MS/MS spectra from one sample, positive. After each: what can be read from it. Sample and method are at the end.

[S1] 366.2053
70.065 101 C4H8N+
72.081 464 C4H10N+
74.060 47 C3H8NO+
84.044 58 C4H6NO+
84.081 56 C5H10N+
86.096 256 C5H12N+
110.071 241 C5H8N3+
120.081 999 C8H10N+
121.084 80
130.050 76 C5H8NO3+
136.076 491 C8H10NO+
203.082 72 C11H11N2O2+
209.140 53 C9H21O5+
219.149 382 C13H19N2O+
220.156 71 C10H22NO4+
223.108 230 C11H15N2O3+
223.155 104 C10H23O5+
247.144 111 C14H19N2O2+
249.127 132
249.163 155
251.150 86
267.133 62 C13H19N2O4+ (C5H9NO lost)
Best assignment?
Tentatively Val-Phe-Thr, CC(C)C(N)C(=O)NC(Cc1ccccc1)C(=O)NC(C(=O)O)C(C)O or a related isomer (C18H27N3O5, [M+H]+). Elutes at 1.6 min.
Structure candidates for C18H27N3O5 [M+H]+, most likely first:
  Val-Phe-Thr, CC(C)C(N)C(=O)NC(Cc1ccccc1)C(=O)NC(C(=O)O)C(C)O, p=0.69
  something else, p=0.31

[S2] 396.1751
70.065 238 C4H8N+
72.081 145 C4H10N+
74.060 306 C3H8NO+
84.044 157 C4H6NO+
84.081 88 C5H10N+
86.096 202 C5H12N+
101.071 180 C4H9N2O+
102.055 153 C4H8NO2+
110.071 88 C5H8N3+
120.081 240 C8H10N+
136.076 221 C8H10NO+
140.071 418 C7H10NO2+
159.076 106 C6H11N2O3+
166.086 175 C9H12NO2+
168.066 256 C8H10NO3+
185.092 158 C8H13N2O3+
203.103 999 C8H15N2O4+
204.106 102
229.154 81 C11H21N2O3+
231.101 555 C14H15O3+
277.118 103 C14H17N2O4+
343.165 88
Best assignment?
Tentatively Thr-Glu-Phe, CC(O)C(N)C(=O)NC(CCC(=O)O)C(=O)NC(Cc1ccccc1)C(=O)O or a related isomer (C18H25N3O7, [M+H]+). Elutes at 1.7 min.
Structure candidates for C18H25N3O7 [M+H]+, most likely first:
  Thr-Glu-Phe, CC(O)C(N)C(=O)NC(CCC(=O)O)C(=O)NC(Cc1ccccc1)C(=O)O, p=0.53
  Glu-Thr-Phe, CC(O)C(NC(=O)C(N)CCC(=O)O)C(=O)NC(Cc1ccccc1)C(=O)O, p=0.06
  something else, p=0.41

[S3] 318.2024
60.045 95 C2H6NO+
70.065 241 C4H8N+
72.081 308 C4H10N+
84.081 76 C5H10N+
86.096 372 C5H12N+
87.056 123 C3H7N2O+
110.071 95 C5H8N3+
114.091 90 C6H12NO+
120.081 88 C8H10N+
136.076 80 C8H10NO+
159.113 999 C7H15N2O2+
160.116 85
173.129 389 C8H17N2O2+
187.108 270 C8H15N2O3+
196.076 110
201.127 94
220.076 92
222.091 118
238.086 219
258.112 186
259.113 78
266.081 87
What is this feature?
Tentatively Ser-Val-Leu, CC(C)CC(NC(=O)C(NC(=O)C(N)CO)C(C)C)C(=O)O or a related isomer (C14H27N3O5, [M+H]+). Elutes at 1.7 min.
Structure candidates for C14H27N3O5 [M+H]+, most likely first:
  Ser-Val-Ile, CCC(C)C(NC(=O)C(NC(=O)C(N)CO)C(C)C)C(=O)O, p=0.20
  Ser-Val-Leu, CC(C)CC(NC(=O)C(NC(=O)C(N)CO)C(C)C)C(=O)O, p=0.15
  Ser-Leu-Val, CC(C)CC(NC(=O)C(N)CO)C(=O)NC(C(=O)O)C(C)C, p=0.07
  something else, p=0.58

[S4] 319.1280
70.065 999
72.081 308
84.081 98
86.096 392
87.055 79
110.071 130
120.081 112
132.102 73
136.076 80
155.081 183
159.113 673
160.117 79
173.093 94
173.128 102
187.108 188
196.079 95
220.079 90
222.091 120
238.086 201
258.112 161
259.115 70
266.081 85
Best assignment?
Ranked ion formulas (unconfirmed): C16H19N2O5+ (score 0.42, explains 89%). Fragments with one fitting formula: 120.081 C8H10N+, 87.055 C3H7N2O+, 86.096 C5H12N+, 84.081 C5H10N+, 72.081 C4H10N+, 70.065 C4H8N+. Elutes at 1.7 min.

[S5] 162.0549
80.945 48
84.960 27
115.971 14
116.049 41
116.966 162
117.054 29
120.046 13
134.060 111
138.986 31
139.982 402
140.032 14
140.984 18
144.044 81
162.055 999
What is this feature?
C9H8NO2+; most likely C9H7NO2 as [M+H]+. No structure assigned. Elutes at 1.7 min.

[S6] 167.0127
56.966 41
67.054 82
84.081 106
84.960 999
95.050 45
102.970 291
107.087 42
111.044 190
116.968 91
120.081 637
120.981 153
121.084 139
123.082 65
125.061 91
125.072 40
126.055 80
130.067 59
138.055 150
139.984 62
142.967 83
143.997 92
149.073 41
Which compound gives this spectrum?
Probably not a sample metabolite as such: calcium adduct ion, CaC5H7N2O2+. Elutes at 1.5 min.

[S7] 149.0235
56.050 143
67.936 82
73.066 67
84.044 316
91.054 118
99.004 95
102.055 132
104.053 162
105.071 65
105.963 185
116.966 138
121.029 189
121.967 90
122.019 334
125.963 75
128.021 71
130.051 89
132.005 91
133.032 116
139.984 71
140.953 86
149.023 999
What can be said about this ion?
Tentative composition C8H5O3+. Some main peaks are unassigned, so the spectrum may be mixed. Elutes at 1.7 min.

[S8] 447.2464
60.045 112 C2H6NO+
70.065 283 C4H8N+
72.081 999 C4H10N+
74.060 114 C3H8NO+
84.044 100 C4H6NO+
86.096 738 C5H12N+
102.055 168 C4H8NO2+
116.071 151 C5H10NO2+
132.102 282 C6H14NO2+
136.076 190 C8H10NO+
141.102 145 C7H13N2O+
169.097 278 C8H13N2O2+
173.128 174 C8H17N2O2+
201.123 622 C9H17N2O3+
202.127 89
215.102 117 C9H15N2O4+
215.139 92 C10H19N2O3+
219.134 447 C9H19N2O4+
229.118 439 C10H17N2O4+
233.149 131 C10H21N2O4+
249.159 121 C14H21N2O2+
316.150 86 C13H22N3O6+
Which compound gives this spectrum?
Tentative composition C19H35N4O8+. Elutes at 1.8 min.

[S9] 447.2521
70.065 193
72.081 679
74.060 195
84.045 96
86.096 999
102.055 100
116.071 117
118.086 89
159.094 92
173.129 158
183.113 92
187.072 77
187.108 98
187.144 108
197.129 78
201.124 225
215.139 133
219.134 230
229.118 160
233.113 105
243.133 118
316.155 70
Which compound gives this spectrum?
Ranked ion formulas (unconfirmed): C21H39N2O6S+ (score 0.23, explains 96%); C24H35N2O6+ (score 0.17, explains 96%). Fragments with one fitting formula: 118.086 C5H12NO2+, 116.071 C5H10NO2+, 102.055 C4H8NO2+, 86.096 C5H12N+, 84.045 C4H6NO+, 74.060 C3H8NO+, 72.081 C4H10N+, 70.065 C4H8N+. Elutes at 1.6 min.

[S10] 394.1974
70.065 117 C4H8N+
72.081 443 C4H10N+
74.060 106 C3H8NO+
84.044 62 C4H6NO+
84.081 60 C5H10N+
86.096 329 C5H12N+
102.055 62 C4H8NO2+
110.071 69 C5H8N3+
116.072 64
119.083 48
120.081 999 C8H10N+
121.084 90
129.102 86 C6H13N2O+
136.076 373 C8H10NO+
148.061 139 C5H10NO4+
219.149 542 C13H19N2O+
220.152 98
247.146 175 C14H19N2O2+
249.160 193 C14H21N2O2+
275.159 63 C12H23N2O5+
277.154 49 C15H21N2O3+
309.179 51 C16H25N2O4+ (C3H3NO2 lost)
Which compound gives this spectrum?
Tentatively Val-Phe-Glu, CC(C)C(N)C(=O)NC(Cc1ccccc1)C(=O)NC(CCC(=O)O)C(=O)O or a related isomer (C19H27N3O6, [M+H]+). Elutes at 1.5 min.
Structure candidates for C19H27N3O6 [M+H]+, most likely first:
  Val-Phe-Glu, CC(C)C(N)C(=O)NC(Cc1ccccc1)C(=O)NC(CCC(=O)O)C(=O)O, p=0.55
  something else, p=0.45

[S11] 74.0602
55.055 12
56.050 339 C3H6N+ (H2O lost)
56.965 65
57.034 136 C3H5O+ (NH3 lost)
58.030 32 C2H4NO+ (CH4 lost)
59.522 30
68.527 13
71.030 31
74.060 999 C3H8NO+ (precursor)
Best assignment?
C3H8NO+; most likely C3H7NO as [M+H]+. No structure assigned. Elutes at 1.6 min.
Structure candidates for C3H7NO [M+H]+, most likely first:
  Aminoacetone, CC(=O)CN, p=0.27
  Propanamide, CCC(N)=O, p=0.04
  3-Aminopropanal, NCCC=O, p=0.03
  something else, p=0.66

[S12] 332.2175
70.065 106 C4H8N+
72.081 239 C4H10N+
74.060 100 C3H8NO+
84.044 62 C4H6NO+
84.081 67 C5H10N+
86.096 213 C5H12N+
101.071 141 C4H9N2O+
110.071 68 C5H8N3+
116.071 68 C5H10NO2+
120.081 67 C8H10N+
128.107 60 C7H14NO+
129.102 90 C6H13N2O+
130.065 50 C9H8N+
132.081 59 C9H10N+
132.102 44 C6H14NO2+
159.092 115 C10H11N2+
170.060 66 C11H8NO+
173.129 999 C8H17N2O2+
174.132 110
187.147 40
201.124 275 C9H17N2O3+
202.127 36
Annotation?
C15H30N3O5+; most likely C15H29N3O5 as [M+H]+. No structure assigned. Elutes at 1.7 min.
Structure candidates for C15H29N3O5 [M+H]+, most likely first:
  Thr-Val-Leu, CC(C)CC(NC(=O)C(NC(=O)C(N)C(C)O)C(C)C)C(=O)O, p=0.20
  Thr-Val-Ile, CCC(C)C(NC(=O)C(NC(=O)C(N)C(C)O)C(C)C)C(=O)O, p=0.14
  something else, p=0.66

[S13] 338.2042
70.065 423 C4H8N+
72.081 304 C4H10N+
74.060 136 C3H8NO+
84.044 126 C4H6NO+
84.081 234 C5H10N+
86.096 466 C5H12N+
110.071 138 C5H8N3+
120.081 211 C8H10N+
124.076 225 C7H10NO+
129.103 115 C6H13N2O+
130.088 72
136.076 638 C8H10NO+
137.081 75
140.068 232 C5H11NNaO2+
145.097 195 C6H13N2O2+
147.046 75
147.115 72
166.086 115 C9H12NO2+
173.094 172 C10H14NaO+
239.136 548 C10H20N2NaO3+ (C5H9NO lost)
240.144 74
338.204 999 C15H29N3NaO4+ (precursor)
What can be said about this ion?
Tentative composition C15H29N3NaO4+. Elutes at 1.7 min.
Structure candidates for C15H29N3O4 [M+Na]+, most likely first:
  CC(C)C(N)C(=O)NC(C(=O)NC(C(=O)O)C(C)C)C(C)C, p=0.39
  something else, p=0.61

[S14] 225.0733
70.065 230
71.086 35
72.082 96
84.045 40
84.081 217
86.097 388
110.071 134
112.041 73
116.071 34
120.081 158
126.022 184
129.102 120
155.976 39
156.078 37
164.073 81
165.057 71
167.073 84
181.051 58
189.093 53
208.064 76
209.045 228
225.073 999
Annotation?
Fragments with one fitting formula: 120.081 C8H10N+, 71.086 C5H11+, 70.065 C4H8N+. Elutes at 1.7 min.

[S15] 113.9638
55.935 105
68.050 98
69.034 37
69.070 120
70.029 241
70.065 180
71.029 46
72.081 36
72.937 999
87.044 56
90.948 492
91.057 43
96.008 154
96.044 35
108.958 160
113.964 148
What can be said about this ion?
Probably not a sample metabolite as such: iron adduct ion, FeC2H4NO+. Elutes at 1.6 min.

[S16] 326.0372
70.065 76 C4H8N+
72.081 42
86.096 68
110.071 34 C5H8N3+
120.081 36 C8H10N+
232.029 135 C9H6N5OS+ (C2H6O2S lost)
233.036 454
234.042 94
246.044 167 C10H8N5OS+ (CH4O2S lost)
260.023 177 C10H6N5O2S+ (CH6OS lost)
261.031 429
262.036 82
265.008 37
279.023 81
279.995 79 C9H6N5O2S2+ (C2H6O lost)
280.030 66 C10H10N5OS2+ (CH2O2 lost)
295.019 96
296.025 57 C10H10N5O2S2+ (CH2O lost)
308.026 665 C11H10N5O2S2+ (H2O lost)
309.030 125
310.022 59
326.037 999 C11H12N5O3S2+ (precursor)
What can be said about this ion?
Likely Urothion, CSc1c(C(O)CO)sc2nc3nc(N)[nH]c(=O)c3nc12 (C11H11N5O3S2, [M+H]+). Likely class: Pteridines and derivatives. Elutes at 1.5 min.
Structure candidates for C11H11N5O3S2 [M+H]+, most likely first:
  Urothion, CSc1c(C(O)CO)sc2nc3nc(N)[nH]c(=O)c3nc12, p=0.77
  something else, p=0.23

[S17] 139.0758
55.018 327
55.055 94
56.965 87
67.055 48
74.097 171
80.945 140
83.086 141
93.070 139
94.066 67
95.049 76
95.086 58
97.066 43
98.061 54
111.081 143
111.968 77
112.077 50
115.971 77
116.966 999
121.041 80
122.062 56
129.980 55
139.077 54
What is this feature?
The ion is C8H11O2+. Some main peaks are unassigned, so the spectrum may be mixed. Elutes at 1.8 min.

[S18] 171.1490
55.055 122 C4H7+
67.054 140 C5H7+
70.065 115 C4H8N+
72.045 521 C3H6NO+ (C6H13N lost)
72.081 375 C4H10N+ (C5H9NO lost)
81.071 85 C6H9+ (C3H10N2O lost)
83.086 158 C6H11+ (C3H8N2O lost)
84.081 145 C5H10N+ (C4H9NO lost)
86.096 236 C5H12N+ (C4H7NO lost)
89.071 776 C3H9N2O+ (C6H10 lost)
99.080 136 C6H11O+ (C3H8N2 lost)
107.951 96
109.101 125 C8H13+ (CH6N2O lost)
122.019 159
125.096 96 C8H13O+ (CH6N2 lost)
125.961 127
126.093 84
130.967 216
148.977 565
150.014 336
153.091 165
171.149 999 C9H19N2O+ (precursor)
What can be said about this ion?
[M+H]+ of C9H18N2O; best candidate, uncertain: 3-Cyclohexyl-1,1-dimethylurea, CN(C)C(=O)NC1CCCCC1. Elutes at 1.6 min.
Structure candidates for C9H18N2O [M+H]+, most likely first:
  3-Cyclohexyl-1,1-dimethylurea, CN(C)C(=O)NC1CCCCC1, p=0.59
  something else, p=0.41

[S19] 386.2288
70.065 339 C4H8N+
72.081 119 C4H10N+
84.081 561 C5H10N+
86.096 179 C5H12N+
95.060 64 C5H7N2+
110.071 417 C5H8N3+
112.087 53 C5H10N3+
116.071 46 C5H10NO2+
129.102 54 C6H13N2O+
129.139 102 C7H17N2+
143.120 39
156.077 171 C6H10N3O2+
183.149 142 C10H19N2O+
217.118 116 C9H17N2O4+
228.207 74 C12H26N3O+
229.154 149 C11H21N2O3+
256.201 50 C13H26N3O2+
272.172 40
274.212 91 C13H28N3O3+
340.223 204 C17H30N3O4+ (CH2O2 lost)
341.229 40
386.228 999 C18H32N3O6+ (precursor)
What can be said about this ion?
Tentative composition C18H32N3O6+. Elutes at 1.6 min.

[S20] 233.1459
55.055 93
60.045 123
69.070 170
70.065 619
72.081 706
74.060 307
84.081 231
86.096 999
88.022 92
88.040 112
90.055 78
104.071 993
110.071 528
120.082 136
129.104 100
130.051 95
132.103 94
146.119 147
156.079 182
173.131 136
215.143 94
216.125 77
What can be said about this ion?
Fragments with one fitting formula: 60.045 C2H6NO+. Elutes at 1.6 min.

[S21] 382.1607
56.050 109 C3H6N+
60.045 135 C2H6NO+
70.065 263 C4H8N+
72.081 201 C4H10N+
74.060 560 C3H8NO+
84.044 217 C4H6NO+
84.081 135 C5H10N+
86.096 292 C5H12N+
101.071 132 C4H9N2O+
110.073 138
120.081 647 C8H10N+
126.055 180 C6H8NO2+
129.066 390 C5H9N2O2+
136.076 162 C8H10NO+
145.099 151
154.050 155 C7H8NO3+
166.086 629 C9H12NO2+
171.076 766 C7H11N2O3+
189.087 958 C7H13N2O4+
217.082 999 C8H13N2O5+
218.085 115
281.113 135 C13H17N2O5+
Which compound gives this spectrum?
Tentatively Asp-Thr-Phe, CC(O)C(NC(=O)C(N)CC(=O)O)C(=O)NC(Cc1ccccc1)C(=O)O or a related isomer (C17H23N3O7, [M+H]+). Elutes at 1.6 min.
Structure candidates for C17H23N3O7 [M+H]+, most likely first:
  Thr-Asp-Phe, CC(O)C(N)C(=O)NC(CC(=O)O)C(=O)NC(Cc1ccccc1)C(=O)O, p=0.13
  Asp-Thr-Phe, CC(O)C(NC(=O)C(N)CC(=O)O)C(=O)NC(Cc1ccccc1)C(=O)O, p=0.05
  something else, p=0.82

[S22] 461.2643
70.065 237 C4H8N+
72.081 662 C4H10N+
74.060 110 C3H8NO+
84.044 114 C4H6NO+
84.081 126 C5H10N+
86.096 999 C5H12N+
87.101 69
102.055 118 C4H8NO2+
129.102 94 C6H13N2O+
130.088 63
147.113 94 C6H15N2O2+
148.060 81 C5H10NO4+
173.128 102 C8H17N2O2+
183.113 78 C9H15N2O2+
187.144 108 C9H19N2O2+
197.129 89 C10H17N2O2+
201.123 142 C9H17N2O3+
215.139 270 C10H19N2O3+
219.134 163 C9H19N2O4+
229.122 90 C15H17O2+
243.133 287 C11H19N2O4+
247.129 119 C10H19N2O5+
Best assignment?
Tentative composition C20H37N4O8+. This scan alone may not settle the call. Elutes at 1.7 min.

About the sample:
Species: Mus musculus
MS platform: Q-Exactive
Preparation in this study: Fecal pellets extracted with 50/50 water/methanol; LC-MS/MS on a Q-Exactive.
This injection: cage: 1; time: collection 12; material: feces; genotype: LDLR knockout; dose: 8 weeks; treatment: intermittent hypoxia (IHH); extract: 50/50 water/methanol; setting: In chamber; latitude and longitude as deposited: 32.84 N, 117.26 W; medium: high-fat diet
Dataset: Mouse Fecal Metabolites
Repository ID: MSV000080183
